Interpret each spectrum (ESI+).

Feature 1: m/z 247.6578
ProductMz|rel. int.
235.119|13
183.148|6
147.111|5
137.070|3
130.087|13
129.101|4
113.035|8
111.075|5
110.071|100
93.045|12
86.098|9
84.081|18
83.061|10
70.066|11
No confident match or formula. RT = 19 s

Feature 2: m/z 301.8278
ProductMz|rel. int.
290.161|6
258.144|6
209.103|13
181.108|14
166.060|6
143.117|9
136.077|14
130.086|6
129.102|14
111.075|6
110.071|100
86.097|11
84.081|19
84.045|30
Low-mass fragments fit 86.097 C5H12N+, 84.081 C5H10N+, 84.045 C4H6NO+. RT = 20 s

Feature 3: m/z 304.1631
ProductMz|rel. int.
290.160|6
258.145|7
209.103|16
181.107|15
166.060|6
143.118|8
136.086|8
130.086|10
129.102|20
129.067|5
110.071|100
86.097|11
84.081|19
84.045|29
Ranked ion formulas (unconfirmed): C16H22N3O3+ (97% of fragment height). Top candidate: [M+H]+ of C16H21N3O3. If C16H22N3O3+: peaks explained: 166.060 C7H8N3O2+, 143.118 C7H15N2O+, 136.086 C7H10N3+, 130.086 C6H12NO2+, 129.102 C6H13N2O+, 129.067 C5H9N2O2+, 110.071 C5H8N3+, 86.097 C5H12N+, 84.081 C5H10N+, 84.045 C4H6NO+. RT = 20 s

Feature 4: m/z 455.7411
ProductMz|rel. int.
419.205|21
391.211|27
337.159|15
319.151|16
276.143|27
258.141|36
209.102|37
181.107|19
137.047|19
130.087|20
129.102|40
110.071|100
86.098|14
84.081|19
Low-mass fragments fit 130.087 C6H12NO2+, 86.098 C5H12N+, 84.081 C5H10N+. RT = 21 s

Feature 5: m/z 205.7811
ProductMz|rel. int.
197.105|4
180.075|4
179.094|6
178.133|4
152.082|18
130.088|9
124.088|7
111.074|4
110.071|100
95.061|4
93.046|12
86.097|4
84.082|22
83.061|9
Unknown. RT = 21 s

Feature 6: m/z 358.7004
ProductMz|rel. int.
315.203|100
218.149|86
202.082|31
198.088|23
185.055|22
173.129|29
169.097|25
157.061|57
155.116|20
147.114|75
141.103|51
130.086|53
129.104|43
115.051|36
Unassigned. RT = 24 s

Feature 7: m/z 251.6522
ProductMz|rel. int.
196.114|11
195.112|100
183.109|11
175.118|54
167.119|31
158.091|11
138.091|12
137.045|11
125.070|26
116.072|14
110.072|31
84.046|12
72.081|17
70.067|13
Unknown. RT = 24 s

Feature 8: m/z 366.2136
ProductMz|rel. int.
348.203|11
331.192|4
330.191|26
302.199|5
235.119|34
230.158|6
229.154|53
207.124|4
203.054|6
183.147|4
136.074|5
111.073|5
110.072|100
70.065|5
Tentatively CCC(C)C(NC(=O)C1CCCN1C(=O)C(N)Cc1cnc[nH]1)C(=O)O or a related isomer (C17H27N5O4, [M+H]+). RT = 26 s.
Peaks:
- 348.203: C17H26N5O3+ loss of H2O
- 330.191: C17H24N5O2+ loss of 2 H2O
- 302.199: C16H24N5O+ loss of CH2O2 + H2O
- 235.119: C11H15N4O2+ loss of C6H13NO2
- 229.154: C11H21N2O3+ loss of C6H7N3O
- 207.124: C10H15N4O+ loss of C7H13NO3
- 110.072: C5H8N3+
- 70.065: C4H8N+
Possible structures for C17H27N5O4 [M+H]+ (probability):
- CC(C)CC(NC(=O)C1CCCN1C(=O)C(N)Cc1cnc[nH]1)C(=O)O, p=29%
- CCC(C)C(NC(=O)C1CCCN1C(=O)C(N)Cc1cnc[nH]1)C(=O)O, p=21%
- something else, p=50%

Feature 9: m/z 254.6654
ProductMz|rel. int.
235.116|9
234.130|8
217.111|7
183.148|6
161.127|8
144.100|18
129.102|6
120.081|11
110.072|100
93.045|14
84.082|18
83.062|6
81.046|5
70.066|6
Not annotated. RT = 27 s

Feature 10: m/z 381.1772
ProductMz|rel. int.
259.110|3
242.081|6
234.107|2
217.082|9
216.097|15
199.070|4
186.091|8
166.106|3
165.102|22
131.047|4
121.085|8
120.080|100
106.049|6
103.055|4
Tentative composition C17H25N4O6+. RT = 33 s.
Peaks:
- 242.081: C14H12NO3+ loss of C3H13N3O3
- 217.082: C8H13N2O5+ loss of C9H12N2O
- 216.097: C8H14N3O4+ loss of C9H11NO2
- 186.091: C12H12NO+ loss of C5H13N3O5
- 165.102: C9H13N2O+
- 120.080: C8H10N+
- 106.049: C3H8NO3+
- 103.055: C8H7+

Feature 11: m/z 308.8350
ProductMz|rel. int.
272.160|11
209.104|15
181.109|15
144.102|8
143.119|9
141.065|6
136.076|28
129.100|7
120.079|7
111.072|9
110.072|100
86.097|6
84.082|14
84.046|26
Low-mass fragments fit 86.097 C5H12N+, 84.082 C5H10N+, 84.046 C4H6NO+. RT = 34 s

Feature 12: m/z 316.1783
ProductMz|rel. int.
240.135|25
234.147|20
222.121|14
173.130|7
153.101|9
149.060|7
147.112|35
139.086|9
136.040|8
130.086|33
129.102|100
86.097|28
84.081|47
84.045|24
Low-mass fragments fit 86.097 C5H12N+, 84.081 C5H10N+, 84.045 C4H6NO+. RT = 46 s

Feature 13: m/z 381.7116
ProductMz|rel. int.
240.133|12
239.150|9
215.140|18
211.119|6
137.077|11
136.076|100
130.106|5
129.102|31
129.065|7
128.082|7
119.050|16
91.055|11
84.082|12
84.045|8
Low-mass fragments fit 84.082 C5H10N+, 84.045 C4H6NO+. RT = 46 s

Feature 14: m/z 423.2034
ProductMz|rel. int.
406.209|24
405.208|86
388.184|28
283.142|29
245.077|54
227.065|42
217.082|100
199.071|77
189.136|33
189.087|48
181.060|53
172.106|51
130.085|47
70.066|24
Low-mass fragments fit 70.066 C4H8N+. RT = 135 s

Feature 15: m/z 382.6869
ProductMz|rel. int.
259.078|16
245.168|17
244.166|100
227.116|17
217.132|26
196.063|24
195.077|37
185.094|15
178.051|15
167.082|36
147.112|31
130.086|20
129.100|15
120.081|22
No confident match or formula. RT = 151 s

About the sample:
Source: Mus musculus
Acquired on: impact
Study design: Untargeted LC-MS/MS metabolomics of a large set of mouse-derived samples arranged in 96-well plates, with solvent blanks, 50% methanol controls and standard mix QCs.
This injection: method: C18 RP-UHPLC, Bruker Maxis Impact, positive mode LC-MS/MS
